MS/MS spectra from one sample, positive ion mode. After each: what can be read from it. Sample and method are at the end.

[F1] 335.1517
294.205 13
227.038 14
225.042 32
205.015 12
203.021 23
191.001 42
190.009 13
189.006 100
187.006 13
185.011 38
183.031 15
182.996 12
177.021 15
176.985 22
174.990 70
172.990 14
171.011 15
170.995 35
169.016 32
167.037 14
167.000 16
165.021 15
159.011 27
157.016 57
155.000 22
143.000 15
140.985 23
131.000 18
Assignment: Probably not a sample metabolite as such: nickel adduct ion, NiC16H27N3O+. tR 6.9 min.

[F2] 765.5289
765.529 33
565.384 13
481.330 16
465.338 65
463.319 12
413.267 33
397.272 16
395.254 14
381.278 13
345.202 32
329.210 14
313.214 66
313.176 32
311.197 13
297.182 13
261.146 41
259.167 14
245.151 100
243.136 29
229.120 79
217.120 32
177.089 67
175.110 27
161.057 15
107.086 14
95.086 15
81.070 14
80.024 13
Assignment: Fragments with one fitting formula: 107.086 C8H11+, 95.086 C7H11+, 81.070 C6H9+. tR 7.1 min.

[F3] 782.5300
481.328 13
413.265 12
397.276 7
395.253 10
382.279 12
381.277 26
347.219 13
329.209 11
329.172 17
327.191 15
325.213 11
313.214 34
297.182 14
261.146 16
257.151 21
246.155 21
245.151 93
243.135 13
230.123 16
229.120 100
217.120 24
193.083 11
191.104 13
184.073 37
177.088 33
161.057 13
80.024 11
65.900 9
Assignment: Not annotated. tR 7.1 min.

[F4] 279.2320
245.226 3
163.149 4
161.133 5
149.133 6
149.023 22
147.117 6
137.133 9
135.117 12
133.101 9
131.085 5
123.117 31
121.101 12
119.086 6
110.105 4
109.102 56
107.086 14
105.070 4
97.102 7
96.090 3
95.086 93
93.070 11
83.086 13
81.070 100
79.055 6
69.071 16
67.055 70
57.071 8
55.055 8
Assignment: Fragments with one fitting formula: 161.133 C12H17+, 149.133 C11H17+, 137.133 C10H17+, 123.117 C9H15+, 119.086 C9H11+, 109.102 C8H13+, 107.086 C8H11+, 97.102 C7H13+, 95.086 C7H11+, 93.070 C7H9+, 83.086 C6H11+, 81.070 C6H9+, 79.055 C6H7+. tR 7.0 min.

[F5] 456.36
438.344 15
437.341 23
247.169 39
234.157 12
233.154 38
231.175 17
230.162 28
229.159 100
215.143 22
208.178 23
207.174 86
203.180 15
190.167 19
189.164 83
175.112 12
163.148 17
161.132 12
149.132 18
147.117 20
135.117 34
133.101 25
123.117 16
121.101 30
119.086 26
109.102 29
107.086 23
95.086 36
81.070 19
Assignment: Fragments with one fitting formula: 163.148 C12H19+, 161.132 C12H17+, 149.132 C11H17+, 123.117 C9H15+, 119.086 C9H11+, 109.102 C8H13+, 107.086 C8H11+, 95.086 C7H11+, 81.070 C6H9+. tR 6.9 min.

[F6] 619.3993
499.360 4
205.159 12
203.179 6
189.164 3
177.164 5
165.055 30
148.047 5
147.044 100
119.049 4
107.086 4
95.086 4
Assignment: Unknown. tR 6.9 min.

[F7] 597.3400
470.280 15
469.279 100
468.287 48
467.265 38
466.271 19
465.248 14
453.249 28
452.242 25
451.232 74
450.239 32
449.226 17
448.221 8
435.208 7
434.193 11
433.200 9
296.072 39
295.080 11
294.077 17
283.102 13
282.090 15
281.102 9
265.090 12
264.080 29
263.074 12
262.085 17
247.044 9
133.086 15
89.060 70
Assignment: Fragments with one fitting formula: 89.060 C4H9O2+. tR 7.0 min.

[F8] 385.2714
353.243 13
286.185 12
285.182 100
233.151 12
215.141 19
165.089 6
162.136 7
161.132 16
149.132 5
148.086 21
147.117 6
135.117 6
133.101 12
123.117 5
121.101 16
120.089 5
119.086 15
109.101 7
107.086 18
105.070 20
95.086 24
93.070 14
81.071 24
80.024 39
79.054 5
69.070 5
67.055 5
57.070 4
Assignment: Fragments with one fitting formula: 161.132 C12H17+, 123.117 C9H15+, 119.086 C9H11+, 109.101 C8H13+, 107.086 C8H11+, 105.070 C8H9+, 95.086 C7H11+, 93.070 C7H9+, 69.070 C5H9+, 67.055 C5H7+. tR 6.9 min.

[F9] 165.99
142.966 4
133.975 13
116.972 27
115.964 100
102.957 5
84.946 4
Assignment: Reads as inorganic or metal-containing ion. tR 6.9 min.

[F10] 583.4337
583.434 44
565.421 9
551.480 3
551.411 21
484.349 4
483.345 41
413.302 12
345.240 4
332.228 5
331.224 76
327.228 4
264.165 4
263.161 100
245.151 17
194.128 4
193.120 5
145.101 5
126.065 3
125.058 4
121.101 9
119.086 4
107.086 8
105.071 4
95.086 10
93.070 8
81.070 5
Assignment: Fragments with one fitting formula: 145.101 C11H13+, 107.086 C8H11+, 95.086 C7H11+, 93.070 C7H9+. tR 7.0 min.

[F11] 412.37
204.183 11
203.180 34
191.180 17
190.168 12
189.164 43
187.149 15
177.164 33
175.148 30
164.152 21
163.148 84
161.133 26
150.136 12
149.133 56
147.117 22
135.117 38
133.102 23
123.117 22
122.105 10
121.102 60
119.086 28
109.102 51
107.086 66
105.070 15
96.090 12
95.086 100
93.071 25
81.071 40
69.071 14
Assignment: Fragments with one fitting formula: 163.148 C12H19+, 161.133 C12H17+, 149.133 C11H17+, 123.117 C9H15+, 119.086 C9H11+, 109.102 C8H13+, 107.086 C8H11+, 105.070 C8H9+, 95.086 C7H11+, 93.071 C7H9+. tR 7.0 min.

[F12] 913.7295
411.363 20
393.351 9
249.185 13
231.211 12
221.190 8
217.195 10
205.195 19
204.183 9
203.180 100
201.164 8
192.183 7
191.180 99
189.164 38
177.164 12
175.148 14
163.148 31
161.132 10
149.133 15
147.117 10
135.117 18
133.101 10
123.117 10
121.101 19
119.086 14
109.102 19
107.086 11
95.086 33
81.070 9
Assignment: Fragments with one fitting formula: 163.148 C12H19+, 161.132 C12H17+, 149.133 C11H17+, 123.117 C9H15+, 119.086 C9H11+, 109.102 C8H13+, 107.086 C8H11+, 95.086 C7H11+, 81.070 C6H9+. tR 7.0 min.

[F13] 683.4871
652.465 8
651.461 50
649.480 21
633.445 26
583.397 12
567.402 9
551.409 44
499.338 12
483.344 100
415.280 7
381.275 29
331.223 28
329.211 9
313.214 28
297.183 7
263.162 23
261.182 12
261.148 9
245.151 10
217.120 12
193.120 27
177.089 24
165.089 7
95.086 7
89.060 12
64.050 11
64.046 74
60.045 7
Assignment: Fragments with one fitting formula: 95.086 C7H11+, 89.060 C4H9O2+, 60.045 C2H6NO+. tR 6.9 min.

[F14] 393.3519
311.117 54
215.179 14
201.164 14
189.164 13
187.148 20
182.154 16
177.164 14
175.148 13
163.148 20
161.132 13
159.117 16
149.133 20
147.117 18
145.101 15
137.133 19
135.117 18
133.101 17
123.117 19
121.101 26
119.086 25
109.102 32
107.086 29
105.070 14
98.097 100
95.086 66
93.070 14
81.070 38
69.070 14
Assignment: Fragments with one fitting formula: 163.148 C12H19+, 161.132 C12H17+, 159.117 C12H15+, 149.133 C11H17+, 145.101 C11H13+, 137.133 C10H17+, 123.117 C9H15+, 119.086 C9H11+, 109.102 C8H13+, 107.086 C8H11+, 105.070 C8H9+, 98.097 C6H12N+, 95.086 C7H11+, 93.070 C7H9+, 81.070 C6H9+, 69.070 C5H9+. tR 7.1 min.

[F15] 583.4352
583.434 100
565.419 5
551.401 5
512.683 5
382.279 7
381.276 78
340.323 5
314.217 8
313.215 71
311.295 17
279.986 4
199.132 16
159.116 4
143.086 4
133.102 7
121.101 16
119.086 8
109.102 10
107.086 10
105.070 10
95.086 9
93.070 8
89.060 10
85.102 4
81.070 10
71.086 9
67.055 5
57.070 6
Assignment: Fragments with one fitting formula: 143.086 C11H11+, 119.086 C9H11+, 109.102 C8H13+, 107.086 C8H11+, 105.070 C8H9+, 95.086 C7H11+, 93.070 C7H9+, 89.060 C4H9O2+, 81.070 C6H9+, 71.086 C5H11+, 67.055 C5H7+, 57.070 C4H9+. tR 6.9 min.

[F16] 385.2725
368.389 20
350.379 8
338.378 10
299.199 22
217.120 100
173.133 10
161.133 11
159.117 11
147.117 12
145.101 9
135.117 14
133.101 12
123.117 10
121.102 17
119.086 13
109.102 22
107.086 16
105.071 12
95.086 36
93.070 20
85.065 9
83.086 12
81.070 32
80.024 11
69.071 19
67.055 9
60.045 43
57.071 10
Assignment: Fragments with one fitting formula: 173.133 C13H17+, 161.133 C12H17+, 159.117 C12H15+, 145.101 C11H13+, 123.117 C9H15+, 119.086 C9H11+, 109.102 C8H13+, 107.086 C8H11+, 105.071 C8H9+, 95.086 C7H11+, 93.070 C7H9+, 85.065 C5H9O+, 83.086 C6H11+, 81.070 C6H9+, 80.024 C3H2N3+. tR 7.0 min.

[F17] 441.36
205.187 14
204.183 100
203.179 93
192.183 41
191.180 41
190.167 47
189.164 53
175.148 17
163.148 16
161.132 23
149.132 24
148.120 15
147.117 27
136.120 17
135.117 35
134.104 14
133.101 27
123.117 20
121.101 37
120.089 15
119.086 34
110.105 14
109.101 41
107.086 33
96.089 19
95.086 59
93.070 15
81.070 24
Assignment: Fragments with one fitting formula: 163.148 C12H19+, 161.132 C12H17+, 149.132 C11H17+, 123.117 C9H15+, 119.086 C9H11+, 109.101 C8H13+, 107.086 C8H11+, 95.086 C7H11+, 93.070 C7H9+, 81.070 C6H9+. tR 7.0 min.

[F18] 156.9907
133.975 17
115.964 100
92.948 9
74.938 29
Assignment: Reads as inorganic or metal-containing ion. tR 6.9 min.

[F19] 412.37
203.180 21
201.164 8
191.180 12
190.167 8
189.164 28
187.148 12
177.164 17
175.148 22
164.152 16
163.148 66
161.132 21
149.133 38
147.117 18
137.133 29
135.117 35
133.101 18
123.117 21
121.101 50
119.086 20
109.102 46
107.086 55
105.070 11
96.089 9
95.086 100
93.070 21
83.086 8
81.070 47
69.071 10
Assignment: Fragments with one fitting formula: 163.148 C12H19+, 161.132 C12H17+, 149.133 C11H17+, 137.133 C10H17+, 123.117 C9H15+, 119.086 C9H11+, 109.102 C8H13+, 107.086 C8H11+, 105.070 C8H9+, 95.086 C7H11+, 93.070 C7H9+, 83.086 C6H11+, 81.070 C6H9+, 69.071 C5H9+. tR 7.0 min.

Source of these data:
Species: Euphorbiaceae
MS platform: Q-Exactive Plus
Preparation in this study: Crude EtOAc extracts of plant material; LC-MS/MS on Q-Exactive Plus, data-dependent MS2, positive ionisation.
Method: Q-Exactive Plus, ddMS2, positive mode
Extract: ethyl acetate
Setting: New Caledonia
Material: plant crude extract
Dataset: New Caledonian Euphorbiaceae part2
Repository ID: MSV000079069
